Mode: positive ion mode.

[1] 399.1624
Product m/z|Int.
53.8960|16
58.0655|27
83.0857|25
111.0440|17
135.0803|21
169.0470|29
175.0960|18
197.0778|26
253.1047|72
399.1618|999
Best ion formula, uncertain: C17H28NaO9+. Estimated probability 0.51. tR 2.1 min.
Peak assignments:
  83.0857 C6H11+
  111.0440 C6H7O2+
  135.0803 C9H11O+
  169.0470 C6H10NaO4+
  175.0960 C8H15O4+
  197.0778 C8H14NaO4+
  253.1047 C11H18NaO5+ (loss of C6H10O4)
  399.1618 C17H28NaO9+ (precursor)

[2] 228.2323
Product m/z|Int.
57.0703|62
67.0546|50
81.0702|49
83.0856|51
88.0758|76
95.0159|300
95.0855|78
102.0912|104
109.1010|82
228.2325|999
Ion C14H30NO+, likely [M+H]+ of C14H29NO; structure open. Estimated probability 0.73. tR 2.2 min.
Peak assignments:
  57.0703 C4H9+ (loss of C10H21NO)
  67.0546 C5H7+ (loss of C9H23NO)
  81.0702 C6H9+ (loss of C8H21NO)
  83.0856 C6H11+ (loss of C8H19NO)
  88.0758 C4H10NO+ (loss of C10H20)
  95.0855 C7H11+ (loss of C7H19NO)
  102.0912 C5H12NO+ (loss of C9H18)
  109.1010 C8H13+ (loss of C6H17NO)
  228.2325 C14H30NO+ (precursor)
Candidates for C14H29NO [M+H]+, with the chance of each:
  Tetradecanamide, CCCCCCCCCCCCCC(N)=O (35%)
  other (65%)

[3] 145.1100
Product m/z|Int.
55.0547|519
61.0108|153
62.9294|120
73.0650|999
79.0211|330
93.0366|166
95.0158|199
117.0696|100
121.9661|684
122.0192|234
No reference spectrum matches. No confident formula. Fragments with one fitting formula: 73.0650 C4H9O+. tR 2.1 min.

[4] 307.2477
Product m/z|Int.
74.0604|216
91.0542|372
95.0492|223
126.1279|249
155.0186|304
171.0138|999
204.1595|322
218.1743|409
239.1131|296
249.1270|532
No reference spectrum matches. No confident formula. Fragments with one fitting formula: 126.1279 C8H16N+, 95.0492 C6H7O+, 91.0542 C7H7+, 74.0604 C3H8NO+. tR 2.1 min.

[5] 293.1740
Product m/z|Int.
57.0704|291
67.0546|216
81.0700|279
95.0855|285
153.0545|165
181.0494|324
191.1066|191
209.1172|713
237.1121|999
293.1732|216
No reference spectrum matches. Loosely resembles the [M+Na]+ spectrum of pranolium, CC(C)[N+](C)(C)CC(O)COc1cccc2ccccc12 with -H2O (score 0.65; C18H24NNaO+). Tentative formulas, best first: C17H25O4+ (score 0.71, explains 93%). The first would be C17H24O4 as [M+H]+. Under C17H25O4+: fragments: 237.1121 C13H17O4+, 209.1172 C12H17O3+, 191.1066 C12H15O2+, 181.0494 C9H9O4+, 153.0545 C8H9O3+, 95.0855 C7H11+, 81.0700 C6H9+, 67.0546 C5H7+, 57.0704 C4H9+. Mass differences fit C4H8 to 237.1121. tR 2.4 min.

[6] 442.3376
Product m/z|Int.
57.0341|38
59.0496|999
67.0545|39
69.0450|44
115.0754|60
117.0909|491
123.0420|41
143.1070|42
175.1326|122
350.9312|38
[M+NH4]+ of C21H44O8, probably PPG (7), CC(O)COC(C)COC(C)COC(C)COC(C)COC(C)COC(C)CO. Likely class: Organooxygen compounds. Estimated probability 0.84. tR 2.2 min.
Peak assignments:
  59.0496 C3H7O+
  115.0754 C6H11O2+
  117.0909 C6H13O2+
  143.1070 C8H15O2+
  175.1326 C9H19O3+
Candidates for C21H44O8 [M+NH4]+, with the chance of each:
  PPG (7), CC(O)COC(C)COC(C)COC(C)COC(C)COC(C)COC(C)CO (84%)
  CC(O)COCC(C)OCC(C)OCC(C)OCC(C)OCC(C)OCC(C)O (3%)
  other (13%)

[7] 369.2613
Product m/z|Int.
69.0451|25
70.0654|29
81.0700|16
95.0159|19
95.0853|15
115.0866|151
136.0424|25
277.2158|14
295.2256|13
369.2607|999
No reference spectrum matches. No confident formula. Fragments with one fitting formula: 115.0866 C5H11N2O+, 95.0853 C7H11+, 81.0700 C6H9+, 70.0654 C4H8N+, 69.0451 C3H5N2+. tR 2.4 min.

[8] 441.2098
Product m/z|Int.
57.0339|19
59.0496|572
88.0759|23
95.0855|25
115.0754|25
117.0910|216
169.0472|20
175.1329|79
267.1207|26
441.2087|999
Ion C20H34NaO9+, likely [M+Na]+ of C20H34O9; structure open. Estimated probability 0.84. tR 2.2 min.
Peak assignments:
  59.0496 C3H7O+
  95.0855 C7H11+
  115.0754 C6H11O2+
  117.0910 C6H13O2+
  175.1329 C9H19O3+
  267.1207 C12H20NaO5+ (loss of C8H14O4)
  441.2087 C20H34NaO9+ (precursor)

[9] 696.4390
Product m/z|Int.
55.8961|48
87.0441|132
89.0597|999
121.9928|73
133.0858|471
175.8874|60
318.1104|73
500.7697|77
[M+NH4]+ of C30H62O16, probably HO-PEG15-OH, OCCOCCOCCOCCOCCOCCOCCOCCOCCOCCOCCOCCOCCOCCOCCO. Likely class: Organooxygen compounds. Estimated probability 0.87. tR 2.0 min.
Peak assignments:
  87.0441 C4H7O2+
  89.0597 C4H9O2+ (*CCOCCO)
  133.0858 C6H13O3+ (*CCOCCOCCO)
Candidates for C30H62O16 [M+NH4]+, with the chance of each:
  HO-PEG15-OH, OCCOCCOCCOCCOCCOCCOCCOCCOCCOCCOCCOCCOCCOCCOCCO (87%)
  other (13%)

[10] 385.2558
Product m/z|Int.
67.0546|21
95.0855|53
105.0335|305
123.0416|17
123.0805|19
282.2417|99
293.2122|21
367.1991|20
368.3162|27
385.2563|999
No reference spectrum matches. No confident formula. Fragments with one fitting formula: 123.0805 C8H11O+, 95.0855 C7H11+, 67.0546 C5H7+. tR 2.2 min.

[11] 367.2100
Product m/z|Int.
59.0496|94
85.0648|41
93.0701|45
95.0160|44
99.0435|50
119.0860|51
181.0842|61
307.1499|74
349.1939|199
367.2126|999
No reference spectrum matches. No confident formula. Fragments with one fitting formula: 119.0860 C9H11+, 93.0701 C7H9+, 85.0648 C5H9O+, 59.0496 C3H7O+. tR 2.1 min.

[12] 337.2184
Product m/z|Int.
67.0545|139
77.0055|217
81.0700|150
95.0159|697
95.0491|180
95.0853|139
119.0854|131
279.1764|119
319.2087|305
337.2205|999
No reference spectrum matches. Tentative formulas, best first: C20H33O2S+ (score 0.88, explains 100%). Under C20H33O2S+: assigned ions: 319.2087 C20H31OS+, 279.1764 C17H27OS+, 119.0854 C9H11+, 95.0853 C7H11+, 95.0491 C6H7O+, 95.0159 C2H7O2S+, 81.0700 C6H9+, 77.0055 C2H5OS+, 67.0545 C5H7+. Mass differences fit H2O to 319.2087. tR 2.3 min.

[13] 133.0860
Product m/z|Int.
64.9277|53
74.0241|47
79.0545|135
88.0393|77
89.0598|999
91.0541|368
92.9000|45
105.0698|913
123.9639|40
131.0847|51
Ion formula C6H13O3+; adduct and structure open. Possibly formed in the source. tR 2.0 min.

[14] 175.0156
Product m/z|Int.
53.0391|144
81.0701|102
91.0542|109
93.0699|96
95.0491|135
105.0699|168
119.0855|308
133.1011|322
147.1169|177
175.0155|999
Best ion formula, uncertain: C6H8O4P+. The call may need more than this one scan. tR 2.3 min.

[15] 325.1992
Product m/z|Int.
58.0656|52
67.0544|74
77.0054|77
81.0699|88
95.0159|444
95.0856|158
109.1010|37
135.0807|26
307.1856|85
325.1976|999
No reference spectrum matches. No confident formula. Fragments with one fitting formula: 135.0807 C9H11O+, 109.1010 C8H13+, 95.0856 C7H11+, 81.0699 C6H9+, 67.0544 C5H7+, 58.0656 C3H8N+. tR 2.1 min.

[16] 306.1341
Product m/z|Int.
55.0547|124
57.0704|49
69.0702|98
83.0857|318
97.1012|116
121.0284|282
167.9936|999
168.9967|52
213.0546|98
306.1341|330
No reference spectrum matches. No confident formula. Fragments with one fitting formula: 97.1012 C7H13+, 83.0857 C6H11+, 69.0702 C5H9+, 55.0547 C4H7+. tR 2.3 min.

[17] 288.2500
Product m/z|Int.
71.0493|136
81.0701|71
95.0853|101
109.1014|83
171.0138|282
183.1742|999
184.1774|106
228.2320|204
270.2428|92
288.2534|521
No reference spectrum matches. No confident formula. Fragments with one fitting formula: 81.0701 C6H9+, 71.0493 C4H7O+. tR 2.2 min.

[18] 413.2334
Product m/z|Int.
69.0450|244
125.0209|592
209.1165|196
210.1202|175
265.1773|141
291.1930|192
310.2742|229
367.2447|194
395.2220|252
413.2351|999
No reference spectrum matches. No confident formula. Mass differences fit H2O to 395.2220. Fragments with one fitting formula: 69.0450 C3H5N2+. tR 2.3 min.

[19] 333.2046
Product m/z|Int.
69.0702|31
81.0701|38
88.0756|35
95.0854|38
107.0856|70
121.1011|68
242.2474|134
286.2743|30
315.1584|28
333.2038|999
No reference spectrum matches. No confident formula. Fragments with one fitting formula: 121.1011 C9H13+, 107.0856 C8H11+, 95.0854 C7H11+, 88.0756 C4H10NO+, 81.0701 C6H9+, 69.0702 C5H9+. tR 2.3 min.

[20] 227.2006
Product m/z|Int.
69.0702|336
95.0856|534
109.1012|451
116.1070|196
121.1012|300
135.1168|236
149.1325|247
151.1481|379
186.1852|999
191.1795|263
Ion C14H27O2+, likely [M+H]+ of C14H26O2; structure open. Estimated probability 0.94. tR 2.4 min.
Peak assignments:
  69.0702 C5H9+ (loss of C9H18O2)
  95.0856 C7H11+ (loss of C7H16O2)
  109.1012 C8H13+ (loss of C6H14O2)
  121.1012 C9H13+ (loss of C5H14O2)
  149.1325 C11H17+ (loss of C3H10O2)
  151.1481 C11H19+ (loss of C3H8O2)
  191.1795 C14H23+ (loss of 2 H2O)

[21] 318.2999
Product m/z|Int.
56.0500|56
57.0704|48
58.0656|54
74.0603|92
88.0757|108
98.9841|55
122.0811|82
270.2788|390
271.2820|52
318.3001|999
[M+H]+ of C18H39NO3; a weak lead is N,N-bis(2-hydroxyethyl)tetradecan-1-amine oxide, CCCCCCCCCCCCCC[N+]([O-])(CCO)CCO or something close to it. Likely class: Organonitrogen compounds. Estimated probability 0.68. tR 2.5 min.
Peak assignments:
  56.0500 C3H6N+
  57.0704 C4H9+
  58.0656 C3H8N+
  74.0603 C3H8NO+
  88.0757 C4H10NO+
  122.0811 C4H12NO3+ (loss of C14H28)
  270.2788 C17H36NO+ (loss of CH4O2)
  318.3001 C18H40NO3+ (precursor)
Candidates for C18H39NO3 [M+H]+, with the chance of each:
  N,N-bis(2-hydroxyethyl)tetradecan-1-amine oxide, CCCCCCCCCCCCCC[N+]([O-])(CCO)CCO (68%)
  other (32%)

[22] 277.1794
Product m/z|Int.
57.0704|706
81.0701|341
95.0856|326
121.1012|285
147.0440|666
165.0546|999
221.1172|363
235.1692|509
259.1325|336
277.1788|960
[M+H]+ of C17H24O3; a weak lead is 3,5-Di-tert-butyl-4-hydroxycinnamic acid, (E)-, CC(C)(C)c1cc(C=CC(=O)O)cc(C(C)(C)C)c1O or something close to it. Estimated probability 0.50. tR 2.5 min.
Peak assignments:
  57.0704 C4H9+
  81.0701 C6H9+ (loss of C11H16O3)
  95.0856 C7H11+ (loss of C10H14O3)
  121.1012 C9H13+ (loss of C8H12O3)
  147.0440 C9H7O2+ (loss of C8H18O)
  165.0546 C9H9O3+ (loss of C8H16)
  221.1172 C13H17O3+ (loss of C4H8)
  235.1692 C15H23O2+ (loss of C2H2O)
  277.1788 C17H25O3+ (precursor)
Candidates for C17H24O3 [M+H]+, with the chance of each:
  3,5-Di-tert-butyl-4-hydroxycinnamic acid, (E)-, CC(C)(C)c1cc(C=CC(=O)O)cc(C(C)(C)C)c1O (35%)
  3-(3,5-ditert-butyl-2-hydroxyphenyl)prop-2-enoic acid, CC(C)(C)c1cc(C=CC(=O)O)c(O)c(C(C)(C)C)c1 (4%)
  6,8-ditert-butyl-2-hydroxy-2,3-dihydrochromen-4-one, CC(C)(C)c1cc2c(c(C(C)(C)C)c1)OC(O)CC2=O (3%)
  other (58%)

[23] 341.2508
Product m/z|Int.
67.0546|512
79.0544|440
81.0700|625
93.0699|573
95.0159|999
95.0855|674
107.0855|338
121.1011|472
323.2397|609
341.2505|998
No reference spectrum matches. Tentative formulas, best first: C20H37O2S+ (score 0.77, explains 100%). Under C20H37O2S+: fragment formulas: 323.2397 C20H35OS+, 121.1011 C9H13+, 107.0855 C8H11+, 95.0855 C7H11+, 95.0159 C2H7O2S+, 93.0699 C7H9+, 81.0700 C6H9+, 79.0544 C6H7+, 67.0546 C5H7+. Mass differences fit H2O to 323.2397. tR 2.5 min.

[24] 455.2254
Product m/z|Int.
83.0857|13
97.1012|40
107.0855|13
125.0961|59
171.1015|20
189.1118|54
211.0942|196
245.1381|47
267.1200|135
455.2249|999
Best ion formula, uncertain: C21H36NaO9+. tR 2.2 min.
Peak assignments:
  83.0857 C6H11+
  97.1012 C7H13+
  107.0855 C8H11+
  125.0961 C8H13O+
  171.1015 C9H15O3+
  189.1118 C9H17O4+
  211.0942 C9H16NaO4+
  245.1381 C12H21O5+
  267.1200 C12H20NaO5+ (loss of C9H16O4)
  455.2249 C21H36NaO9+ (precursor)

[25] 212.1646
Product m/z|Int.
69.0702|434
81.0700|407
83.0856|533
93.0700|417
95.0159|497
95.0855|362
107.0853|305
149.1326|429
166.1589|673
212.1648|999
Best ion formula, uncertain: C12H22NO2+. Another ion of the same compound would help confirm this. Estimated probability 0.89. tR 2.1 min.
Peak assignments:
  69.0702 C5H9+ (loss of C7H13NO2)
  81.0700 C6H9+ (loss of C6H13NO2)
  83.0856 C6H11+ (loss of C6H11NO2)
  93.0700 C7H9+ (loss of C5H13NO2)
  95.0855 C7H11+ (loss of C5H11NO2)
  107.0853 C8H11+ (loss of C4H11NO2)
  149.1326 C11H17+ (loss of CH5NO2)
  166.1589 C11H20N+ (loss of CH2O2)
  212.1648 C12H22NO2+ (precursor)

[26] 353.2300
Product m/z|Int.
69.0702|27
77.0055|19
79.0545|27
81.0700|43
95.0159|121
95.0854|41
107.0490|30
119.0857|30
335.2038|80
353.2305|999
Best ion formula, uncertain: C20H33O5+. The call may need more than this one scan. Estimated probability 0.61. tR 2.2 min.
Peak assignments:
  69.0702 C5H9+
  79.0545 C6H7+
  81.0700 C6H9+
  95.0854 C7H11+
  107.0490 C7H7O+
  119.0857 C9H11+
  353.2305 C20H33O5+ (precursor)

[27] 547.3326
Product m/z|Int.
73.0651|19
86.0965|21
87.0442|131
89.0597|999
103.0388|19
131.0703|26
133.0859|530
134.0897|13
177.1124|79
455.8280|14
[M+H]+ of C24H50O13, probably dodecaethylene glycol, OCCOCCOCCOCCOCCOCCOCCOCCOCCOCCOCCOCCO. Likely class: Organooxygen compounds. Estimated probability 0.84. tR 2.0 min.
Peak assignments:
  87.0442 C4H7O2+
  89.0597 C4H9O2+ (*CCOCCO)
  133.0859 C6H13O3+ (*CCOCCOCCO)
  177.1124 C8H17O4+ (*CCOCCOCCOCCO)
Candidates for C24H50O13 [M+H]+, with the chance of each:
  dodecaethylene glycol, OCCOCCOCCOCCOCCOCCOCCOCCOCCOCCOCCOCCO (84%)
  other (16%)

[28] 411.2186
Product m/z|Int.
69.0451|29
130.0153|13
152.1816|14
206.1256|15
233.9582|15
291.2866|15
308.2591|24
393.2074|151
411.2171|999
Best ion formula, uncertain: C23H28FN4O2+. A better scan would help confirm this. Estimated probability 0.70. tR 2.1 min.
Peak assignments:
  69.0451 C3H5N2+
  393.2074 C23H26FN4O+ (loss of H2O)
  411.2171 C23H28FN4O2+ (precursor)

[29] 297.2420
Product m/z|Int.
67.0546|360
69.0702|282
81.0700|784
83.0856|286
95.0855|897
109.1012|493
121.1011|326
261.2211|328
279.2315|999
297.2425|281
Tentatively the lipid FA 18:1;O2 (C18H34O4, [M+H-H2O]+). Estimated probability 0.55. tR 2.4 min.
Peak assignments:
  67.0546 C5H7+
  69.0702 C5H9+
  81.0700 C6H9+
  83.0856 C6H11+
  95.0855 C7H11+
  109.1012 C8H13+ (loss of C10H20O3)
  121.1011 C9H13+ (loss of C9H20O3)
  261.2211 C18H29O+ (loss of 2 H2O)
  279.2315 C18H31O2+ (loss of H2O)
  297.2425 C18H33O3+ (precursor)

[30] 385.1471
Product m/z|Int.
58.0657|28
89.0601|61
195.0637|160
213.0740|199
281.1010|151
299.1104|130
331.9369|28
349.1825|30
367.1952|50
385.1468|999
[M+Na]+ of C16H26O9, probably CC(O)CC(=O)OC(C)CC(=O)OC(C)CC(=O)OC(C)CC(=O)O. Likely class: Carboxylic acids and derivatives. Estimated probability 0.76. tR 2.1 min.
Peak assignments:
  89.0601 C4H9O2+
  195.0637 C8H12NaO4+ (loss of C8H14O5)
  213.0740 C8H14NaO5+ (loss of C8H12O4)
  281.1010 C14H17O6+ (loss of C2H9NaO3)
  299.1104 C12H20NaO7+ (loss of C4H6O2)
  385.1468 C16H26NaO9+ (precursor)
Candidates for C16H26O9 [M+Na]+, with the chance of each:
  CC(O)CC(=O)OC(C)CC(=O)OC(C)CC(=O)OC(C)CC(=O)O (76%)
  other (24%)

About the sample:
Acquired on: Q Exactive
Run type: blank
Method: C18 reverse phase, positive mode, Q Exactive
Data set: CMI - SEED - Cecum Metabolomics
Keywords: rat, cecum, SEED, CMI
MassIVE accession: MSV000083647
